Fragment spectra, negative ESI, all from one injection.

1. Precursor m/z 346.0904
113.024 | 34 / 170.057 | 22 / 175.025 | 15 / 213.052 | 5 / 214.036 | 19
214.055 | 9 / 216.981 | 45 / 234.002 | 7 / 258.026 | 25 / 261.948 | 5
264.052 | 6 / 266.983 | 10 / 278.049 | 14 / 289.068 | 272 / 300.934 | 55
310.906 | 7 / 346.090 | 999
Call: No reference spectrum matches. Tentative formulas, best first: C12H16N3O9- (62% of fragment height). By mass alone: 113.024 C5H5O3-. CE 15.

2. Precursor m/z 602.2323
168.030 | 26 / 212.020 | 72 C8H6NO6- / 353.146 | 24 / 392.156 | 13 / 556.225 | 999 C22H38NO15-
Call: Ion formula probably C23H40NO17-. Confidence 0.66. CE 15.

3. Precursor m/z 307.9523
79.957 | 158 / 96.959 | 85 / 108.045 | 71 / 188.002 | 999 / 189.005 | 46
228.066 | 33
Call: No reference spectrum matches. Tentative formulas, best first: C8H6NO8S2- (92% of fragment height). CE 30.

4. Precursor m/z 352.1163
119.050 | 49 C8H7O- / 180.067 | 18 / 237.088 | 11 / 273.088 | 16 / 317.078 | 999 C15H13N2O6-
318.082 | 12 / 334.105 | 437 C15H16N3O6- / 352.115 | 29 C15H18N3O7- (precursor)
Call: Ion formula probably C15H18N3O7-. Confidence 0.69. CE 20.
Structure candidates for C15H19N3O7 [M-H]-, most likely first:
  39% Asp-Gly-Tyr, NC(CC(=O)O)C(=O)NCC(=O)NC(Cc1ccc(O)cc1)C(=O)O
  7% Asp-Tyr-Gly, NC(CC(=O)O)C(=O)NC(Cc1ccc(O)cc1)C(=O)NCC(=O)O
  54% not listed

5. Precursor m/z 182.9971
57.034 | 52 C3H5O- / 79.957 | 26 / 85.029 | 32 / 96.960 | 999 HO4S- / 99.925 | 14
101.024 | 16 / 101.924 | 19 / 103.040 | 46 C4H7O3-
Call: C4H7O6S-; most likely C4H8O6S as [M-H]-. No structure assigned. A better scan would help confirm this. Confidence 0.88. CE 50.

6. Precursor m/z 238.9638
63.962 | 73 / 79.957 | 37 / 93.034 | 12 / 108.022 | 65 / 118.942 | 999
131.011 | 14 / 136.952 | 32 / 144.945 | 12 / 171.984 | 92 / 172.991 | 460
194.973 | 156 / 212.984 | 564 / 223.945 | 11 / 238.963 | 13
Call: Likely inorganic or metal-containing ion. Confidence 0.80. CE 30.

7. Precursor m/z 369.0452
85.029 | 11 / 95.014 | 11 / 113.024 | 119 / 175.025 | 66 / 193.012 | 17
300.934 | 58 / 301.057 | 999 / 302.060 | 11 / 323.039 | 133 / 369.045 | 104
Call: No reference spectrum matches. Tentative formulas, best first: C15H13O11- (82% of fragment height). Mass differences fit CH2O2 to 323.039. By mass alone: 113.024 C5H5O3-. CE 15.

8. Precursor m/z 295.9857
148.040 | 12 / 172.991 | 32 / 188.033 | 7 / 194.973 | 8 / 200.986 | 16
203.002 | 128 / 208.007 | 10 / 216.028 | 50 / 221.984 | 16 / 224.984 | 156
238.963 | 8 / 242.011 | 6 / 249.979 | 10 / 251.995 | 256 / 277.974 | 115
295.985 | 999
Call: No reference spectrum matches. Tentative formulas, best first: C12H7FNO3S2- (95% of fragment height). Mass differences fit H2O to 277.974, CO2 to 251.995, SO3 to 216.028. CE 20.

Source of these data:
Organism listed for the study: Homo sapiens
Data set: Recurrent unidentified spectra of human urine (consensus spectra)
